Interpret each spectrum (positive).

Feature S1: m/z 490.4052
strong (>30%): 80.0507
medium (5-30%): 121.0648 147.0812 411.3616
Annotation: Ion formula probably C34H52NO+. Observed at 621 s.
Peaks:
  80.0507 C5H6N+
  121.0648 C8H9O+
  147.0812 C10H11O+
  411.3616 C29H47O+

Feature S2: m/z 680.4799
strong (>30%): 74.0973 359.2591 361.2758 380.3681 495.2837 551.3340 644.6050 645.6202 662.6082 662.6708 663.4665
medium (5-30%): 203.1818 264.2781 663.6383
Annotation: Low-mass fragments fit 74.0973 C4H12N+. Formula: undetermined. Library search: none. Observed at 623 s.

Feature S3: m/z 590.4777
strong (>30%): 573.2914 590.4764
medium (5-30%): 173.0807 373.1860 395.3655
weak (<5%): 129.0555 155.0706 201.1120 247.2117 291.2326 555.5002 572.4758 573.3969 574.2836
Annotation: Ion formula C34H65NNaO5+; adduct and structure open. Another ion of the same compound would help confirm this. Observed at 624 s.

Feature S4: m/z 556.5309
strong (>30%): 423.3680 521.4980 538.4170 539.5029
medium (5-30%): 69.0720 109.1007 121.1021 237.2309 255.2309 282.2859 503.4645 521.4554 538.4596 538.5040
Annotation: Likely formula C34H66O4 ([M+NH4]+, ion C34H70NO4+). Observed at 625 s.

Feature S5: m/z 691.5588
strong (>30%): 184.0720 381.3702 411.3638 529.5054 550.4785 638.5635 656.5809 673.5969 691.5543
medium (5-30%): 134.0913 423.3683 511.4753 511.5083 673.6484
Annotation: Mass differences fit C6H10O5 to 529.5054. Formula: undetermined. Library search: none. Observed at 626 s.

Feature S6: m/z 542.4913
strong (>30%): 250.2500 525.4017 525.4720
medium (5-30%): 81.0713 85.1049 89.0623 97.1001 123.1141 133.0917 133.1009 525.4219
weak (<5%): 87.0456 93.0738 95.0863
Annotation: Ion formula probably C36H64NO2+. Observed at 626 s.

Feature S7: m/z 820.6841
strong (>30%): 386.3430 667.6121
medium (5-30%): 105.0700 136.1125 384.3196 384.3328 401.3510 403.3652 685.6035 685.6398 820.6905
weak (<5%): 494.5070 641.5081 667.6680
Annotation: Low-mass fragments fit 136.1125 C9H14N+, 105.0700 C8H9+. Formula: undetermined. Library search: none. Observed at 626 s.

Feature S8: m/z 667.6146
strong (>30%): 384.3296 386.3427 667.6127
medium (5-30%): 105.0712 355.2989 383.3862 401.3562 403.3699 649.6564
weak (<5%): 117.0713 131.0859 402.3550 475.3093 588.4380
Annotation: Likely formula C44H78N2O2 ([M+H]+, ion C44H79N2O2+). Observed at 627 s.
Peaks:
  105.0712 C8H9+
  355.2989 C25H39O+
  383.3862 C25H51O2+
  384.3296 C26H42NO+
  386.3427 C26H44NO+
  401.3562 C26H45N2O+
  403.3699 C26H47N2O+
  667.6127 C44H79N2O2+ (precursor)
Chance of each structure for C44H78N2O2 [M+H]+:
  CCCCCCCCC=CCCCCCCCC(=O)NCc1cccc(CNC(=O)CCCCCCCCCCCCCCCCC)c1 (in silico) 11%
  CCCCCCCCC=CCCCCCCCC(=O)NCc1ccc(CNC(=O)CCCCCCCCCCCCCCCCC)cc1 (in silico) 6%
  not listed 83%

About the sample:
Instrument: TripleTOF 5600
Sample metadata: method: positive mode, TripleTOF 5600; run type: pooled QC
Dataset: Nitrogen deposition soil samples
Tags: untargeted soil metabolomics
Repository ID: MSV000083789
